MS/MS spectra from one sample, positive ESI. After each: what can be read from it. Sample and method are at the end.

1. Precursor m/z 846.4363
107.085 (6, C8H11+), 119.085 (43, C9H11+), 135.080 (16, C9H11O+), 136.083 (4), 281.137 (11, C15H21O5+), 415.210 (100), 416.214 (27), 417.218 (4), 432.236 (27), 433.241 (8), 434.246 (3), 437.191 (54), 438.197 (5), 842.353 (4)
-> Tentative composition C48H64NO12+. This ion alone may not settle the call. Estimated probability 0.72. Retention 5.2 min.

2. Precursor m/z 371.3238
89.066 (4), 111.076 (3), 124.956 (3), 129.060 (4), 140.077 (3), 143.108 (4), 183.101 (8, C10H15O3+ (loss of C11H28N2)), 187.142 (4), 197.148 (3), 198.093 (3), 232.021 (3), 233.155 (3), 237.183 (4), 265.222 (3), 268.262 (100, C17H34NO+ (loss of C4H9NO2)), 269.266 (16), 270.271 (6), 277.207 (6), 309.143 (5), 323.266 (3), 337.237 (4), 349.162 (4), 354.278 (3), 369.231 (3), 371.325 (11, precursor)
-> Tentative composition C21H43N2O3+. This scan alone may not settle the call. Estimated probability 0.84. Retention 5.2 min.

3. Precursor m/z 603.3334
125.096 (11, C8H13O+), 227.127 (53, C12H19O4+), 228.130 (6), 245.137 (3), 365.135 (6), 379.209 (4, C21H31O6+), 397.221 (43, C21H33O7+), 398.224 (13), 415.232 (100, C21H35O8+ (loss of C9H16O4)), 416.235 (21), 549.305 (6, C30H45O9+ (loss of 3 H2O)), 567.317 (28, C30H47O10+ (loss of 2 H2O)), 568.319 (11), 585.326 (30, C30H49O11+ (loss of H2O)), 586.329 (13)
-> Tentative composition C30H51O12+. Retention 5.2 min.

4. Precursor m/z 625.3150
95.049 (1, C6H7O+), 107.088 (2), 111.099 (1), 123.078 (2), 141.091 (1, C8H13O2+), 144.097 (1), 145.098 (1), 149.097 (1, C10H13O+), 157.100 (1, C12H13+), 182.969 (1), 193.071 (1, C7H13O6+), 197.129 (1), 211.130 (1), 213.114 (1), 227.128 (4, C12H19O4+), 228.127 (1), 236.136 (1), 251.124 (1), 287.163 (1), 317.142 (2, C11H25O10+), 337.152 (1), 351.115 (1), 416.235 (2), 417.242 (2), 418.231 (2), 523.318 (1), 567.307 (2), 569.326 (1), 572.390 (1), 586.338 (2), 587.346 (2), 588.342 (2), 593.360 (1), 623.267 (1), 623.349 (2), 625.319 (100, precursor)
-> Tentative composition C30H50NaO12+. Retention 5.2 min.

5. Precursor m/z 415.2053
93.061 (4), 97.064 (4), 103.055 (4), 105.067 (4), 107.086 (9, C8H11+), 108.088 (4), 109.072 (5), 111.042 (6), 115.052 (7), 119.085 (100, C9H11+), 120.089 (10), 129.053 (4), 133.064 (11, C9H9O+), 135.080 (18, C9H11O+), 135.115 (4), 136.085 (4), 148.066 (5), 154.129 (4), 187.145 (4), 189.024 (4), 189.113 (4), 193.115 (4), 193.163 (4), 208.005 (4), 261.225 (4), 275.103 (5), 281.137 (6), 281.177 (4), 315.153 (4), 349.110 (4), 364.260 (4), 365.236 (4), 397.208 (5), 399.234 (8), 400.245 (5), 401.210 (14)
-> Tentative composition C22H32NaO6+. Estimated probability 0.68. Retention 5.2 min.
Ranked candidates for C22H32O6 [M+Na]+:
- CC(=O)OCC(=CC(=O)O)CCC1C(C=O)=CC(O)C2C(C)(C)CCCC12C, p=15%
- not listed, p=85%

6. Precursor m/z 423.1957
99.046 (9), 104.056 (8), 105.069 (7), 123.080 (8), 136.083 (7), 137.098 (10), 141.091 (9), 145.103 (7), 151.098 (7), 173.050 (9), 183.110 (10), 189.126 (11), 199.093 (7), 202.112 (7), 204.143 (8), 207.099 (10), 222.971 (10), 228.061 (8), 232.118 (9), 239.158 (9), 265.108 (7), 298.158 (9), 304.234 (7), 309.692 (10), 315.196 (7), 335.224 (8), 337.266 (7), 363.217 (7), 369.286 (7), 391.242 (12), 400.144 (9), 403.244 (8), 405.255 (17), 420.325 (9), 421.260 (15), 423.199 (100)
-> Tentative composition C20H32NaO8+. This ion alone may not settle the call. Retention 5.2 min.

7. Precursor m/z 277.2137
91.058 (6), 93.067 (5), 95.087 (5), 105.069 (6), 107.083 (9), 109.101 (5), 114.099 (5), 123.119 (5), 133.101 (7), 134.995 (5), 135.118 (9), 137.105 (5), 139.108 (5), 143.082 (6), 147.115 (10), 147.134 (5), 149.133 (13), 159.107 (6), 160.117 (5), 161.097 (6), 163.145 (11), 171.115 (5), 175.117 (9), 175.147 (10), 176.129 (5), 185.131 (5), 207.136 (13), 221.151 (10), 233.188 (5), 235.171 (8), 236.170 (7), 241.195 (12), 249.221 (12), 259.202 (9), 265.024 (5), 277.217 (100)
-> Tentative composition C18H29O2+. Retention 5.2 min.

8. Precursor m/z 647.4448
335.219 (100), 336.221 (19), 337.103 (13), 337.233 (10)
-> Composition C36H64NaO8+; not identified further. This scan alone may not settle the call. Estimated probability 0.91. Retention 5.2 min.

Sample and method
Sample origin: Homo sapiens
MS platform: maXis
Preparation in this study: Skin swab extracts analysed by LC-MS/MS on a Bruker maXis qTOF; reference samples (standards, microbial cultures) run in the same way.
Sample: material: skin swab
Data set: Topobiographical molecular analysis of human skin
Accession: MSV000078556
